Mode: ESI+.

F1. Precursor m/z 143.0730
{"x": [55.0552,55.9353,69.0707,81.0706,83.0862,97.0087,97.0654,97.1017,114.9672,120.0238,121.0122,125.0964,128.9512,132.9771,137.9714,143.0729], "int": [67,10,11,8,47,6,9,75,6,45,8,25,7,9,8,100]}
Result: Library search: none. Formula: undetermined. Small ions: 81.0706 C6H9+. Retention time: 413 s.

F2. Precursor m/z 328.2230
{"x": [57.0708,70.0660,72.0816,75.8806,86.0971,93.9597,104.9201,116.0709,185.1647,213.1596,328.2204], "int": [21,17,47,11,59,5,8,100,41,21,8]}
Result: Tentatively Leu-Val-Pro, CC(C)CC(N)C(=O)NC(C(=O)N1CCCC1C(=O)O)C(C)C or a related isomer (C16H29N3O4, [M+H]+). Likely class: Carboxylic acids and derivatives. (p = 0.52). Retention time: 457 s.
Assigned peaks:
m/z 328.2204 precursor
m/z 213.1596 C11H21N2O2+
m/z 185.1647 C10H21N2O+
m/z 116.0709 C5H10NO2+
m/z 86.0971 C5H12N+
m/z 72.0816 C4H10N+
m/z 70.0660 C4H8N+
m/z 57.0708 C4H9+
Structure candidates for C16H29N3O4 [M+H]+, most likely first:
Ile-Val-Pro, CCC(C)C(N)C(=O)NC(C(=O)N1CCCC1C(=O)O)C(C)C (0.10)
Val-Ile-Pro, CCC(C)C(NC(=O)C(N)C(C)C)C(=O)N1CCCC1C(=O)O (0.08)
Leu-Val-Pro, CC(C)CC(N)C(=O)NC(C(=O)N1CCCC1C(=O)O)C(C)C (0.06)
Val-Leu-Pro, CC(C)CC(NC(=O)C(N)C(C)C)C(=O)N1CCCC1C(=O)O (0.04)
other (0.72)

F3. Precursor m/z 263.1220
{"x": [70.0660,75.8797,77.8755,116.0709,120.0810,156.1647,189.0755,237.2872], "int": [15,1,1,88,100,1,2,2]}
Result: Ion formula probably C13H16N3O3+. What was isolated is the M+1 isotope of that ion. (p = 0.51). Retention time: 440 s.

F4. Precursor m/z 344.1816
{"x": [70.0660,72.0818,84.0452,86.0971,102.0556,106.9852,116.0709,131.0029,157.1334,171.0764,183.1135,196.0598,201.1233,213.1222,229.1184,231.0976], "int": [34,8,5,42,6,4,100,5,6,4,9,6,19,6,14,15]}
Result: Tentatively Leu-Asp-Pro, CC(C)CC(N)C(=O)NC(CC(=O)O)C(=O)N1CCCC1C(=O)O or a related isomer (C15H25N3O6, [M+H]+). Likely class: Polypeptides. (p = 0.52). Retention time: 307 s.
Assigned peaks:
m/z 231.0976 C9H15N2O5+
m/z 229.1184 C10H17N2O4+
m/z 201.1233 C9H17N2O3+
m/z 183.1135 C9H15N2O2+
m/z 171.0764 C7H11N2O3+
m/z 157.1334 C8H17N2O+
m/z 116.0709 C5H10NO2+
m/z 102.0556 C4H8NO2+
m/z 86.0971 C5H12N+
m/z 84.0452 C4H6NO+
m/z 72.0818 C4H10N+
m/z 70.0660 C4H8N+
Structure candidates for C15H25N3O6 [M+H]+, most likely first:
Ile-Asp-Pro, CCC(C)C(N)C(=O)NC(CC(=O)O)C(=O)N1CCCC1C(=O)O (0.18)
Leu-Asp-Pro, CC(C)CC(N)C(=O)NC(CC(=O)O)C(=O)N1CCCC1C(=O)O (0.17)
other (0.65)

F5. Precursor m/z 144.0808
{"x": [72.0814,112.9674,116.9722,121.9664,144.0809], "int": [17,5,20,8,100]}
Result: Ion formula probably C10H10N+. Retention time: 458 s.

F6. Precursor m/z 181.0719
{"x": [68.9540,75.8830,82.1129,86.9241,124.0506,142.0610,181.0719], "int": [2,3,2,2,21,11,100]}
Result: Tentatively Theophylline, Cn1c(=O)c2[nH]cnc2n(C)c1=O or a related isomer (C7H8N4O2, [M+H]+). (p = 0.66). Retention time: 360 s.
Assigned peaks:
m/z 181.0719 precursor
m/z 142.0610 C5H8N3O2+ (loss of C2HN)
m/z 124.0506 C5H6N3O+ (loss of C2H3NO)
Structure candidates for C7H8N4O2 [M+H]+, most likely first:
Theophylline, Cn1c(=O)c2[nH]cnc2n(C)c1=O (0.48)
Paraxanthine, Cn1c(O)nc2ncn(C)c2c1=O (0.15)
3,7-dimethyl-9H-purine-6,8-dione, Cn1cnc(=O)c2c1[nH]c(=O)n2C (0.10)
other (0.27)

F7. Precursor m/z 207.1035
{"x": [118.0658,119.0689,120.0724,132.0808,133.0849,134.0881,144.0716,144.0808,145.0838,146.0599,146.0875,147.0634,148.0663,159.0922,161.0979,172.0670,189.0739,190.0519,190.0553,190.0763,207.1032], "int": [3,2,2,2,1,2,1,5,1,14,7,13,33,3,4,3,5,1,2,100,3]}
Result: The ion is C11H13N2O2+. What was isolated is the M+2 isotope of that ion. Retention time: 357 s.

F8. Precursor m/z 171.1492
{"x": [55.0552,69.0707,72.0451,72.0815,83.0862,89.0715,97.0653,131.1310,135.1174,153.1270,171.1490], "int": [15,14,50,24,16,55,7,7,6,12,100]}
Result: Ion C9H19N2O+, likely [M+H]+ of C9H18N2O; structure open. (p = 0.89). Retention time: 343 s.
Assigned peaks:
m/z 171.1490 precursor
m/z 97.0653 C6H9O+ (loss of C3H10N2)
m/z 89.0715 C3H9N2O+ (loss of C6H10)
m/z 83.0862 C6H11+ (loss of C3H8N2O)
m/z 72.0815 C4H10N+ (loss of C5H9NO)
m/z 72.0451 C3H6NO+ (loss of C6H13N)
m/z 69.0707 C5H9+
m/z 55.0552 C4H7+
Structure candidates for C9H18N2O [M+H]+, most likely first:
3-Cyclohexyl-1,1-dimethylurea, CN(C)C(=O)NC1CCCCC1 (0.40)
other (0.60)

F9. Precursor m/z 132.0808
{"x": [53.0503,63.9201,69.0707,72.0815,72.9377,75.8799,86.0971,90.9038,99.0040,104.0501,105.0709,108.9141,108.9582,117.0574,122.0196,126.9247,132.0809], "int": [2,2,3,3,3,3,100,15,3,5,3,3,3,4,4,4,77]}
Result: The ion is C9H10N+. Retention time: 415 s.

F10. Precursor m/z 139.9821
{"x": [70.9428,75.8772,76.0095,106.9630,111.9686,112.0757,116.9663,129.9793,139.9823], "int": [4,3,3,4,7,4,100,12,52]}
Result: Reads as inorganic or metal-containing ion. (p = 0.65). Retention time: 328 s.

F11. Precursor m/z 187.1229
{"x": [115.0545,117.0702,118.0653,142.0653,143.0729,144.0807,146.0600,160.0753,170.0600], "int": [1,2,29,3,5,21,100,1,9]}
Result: The ion is C12H15N2+. Much of the strong signal is not assigned to this ion. Retention time: 355 s.

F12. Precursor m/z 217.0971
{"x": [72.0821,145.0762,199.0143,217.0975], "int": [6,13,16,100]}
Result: Ion formula probably C12H13N2O2+. Retention time: 333 s.

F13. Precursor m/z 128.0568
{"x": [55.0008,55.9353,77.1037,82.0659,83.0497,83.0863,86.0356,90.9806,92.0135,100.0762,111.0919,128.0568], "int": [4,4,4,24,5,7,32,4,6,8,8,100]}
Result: Likely Ammeline, Nc1nc(N)nc(O)n1 (C3H5N5O, [M+H]+). Retention time: 376 s.

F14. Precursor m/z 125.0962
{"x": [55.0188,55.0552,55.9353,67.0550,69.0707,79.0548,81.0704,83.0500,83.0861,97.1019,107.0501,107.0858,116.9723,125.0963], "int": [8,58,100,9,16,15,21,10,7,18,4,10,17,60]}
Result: The ion is C8H13O+. (p = 0.95). Retention time: 368 s.
Assigned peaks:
m/z 125.0963 precursor
m/z 107.0858 C8H11+ (loss of H2O)
m/z 97.1019 C7H13+ (loss of CO)
m/z 83.0861 C6H11+ (loss of C2H2O)
m/z 83.0500 C5H7O+ (loss of C3H6)
m/z 81.0704 C6H9+ (loss of C2H4O)
m/z 79.0548 C6H7+ (loss of C2H6O)
m/z 69.0707 C5H9+ (loss of C3H4O)
m/z 67.0550 C5H7+ (loss of C3H6O)
m/z 55.0552 C4H7+ (loss of C4H6O)
m/z 55.0188 C3H3O+ (loss of C5H10)

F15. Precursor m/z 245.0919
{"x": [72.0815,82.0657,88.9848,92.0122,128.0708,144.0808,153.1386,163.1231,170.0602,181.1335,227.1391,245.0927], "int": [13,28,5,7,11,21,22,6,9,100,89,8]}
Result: The ion is C13H13N2O3+. Another ion of the same compound would help confirm this. Much of the strong signal is not assigned to this ion. Retention time: 367 s.

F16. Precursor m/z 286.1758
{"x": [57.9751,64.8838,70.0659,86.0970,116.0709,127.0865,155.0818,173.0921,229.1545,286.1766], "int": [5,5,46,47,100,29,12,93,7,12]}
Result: Ion formula probably C13H24N3O4+. Another ion of the same compound would help confirm this. (p = 0.88). Retention time: 352 s.
Assigned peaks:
m/z 286.1766 precursor
m/z 229.1545 C11H21N2O3+ (loss of C2H3NO)
m/z 173.0921 C7H13N2O3+
m/z 155.0818 C7H11N2O2+
m/z 127.0865 C6H11N2O+
m/z 116.0709 C5H10NO2+
m/z 86.0970 C5H12N+
m/z 70.0659 C4H8N+

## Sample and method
Acquired on: Q Exactive
Method: iterative inclusion list acquisition
Material: sewage sludge
Data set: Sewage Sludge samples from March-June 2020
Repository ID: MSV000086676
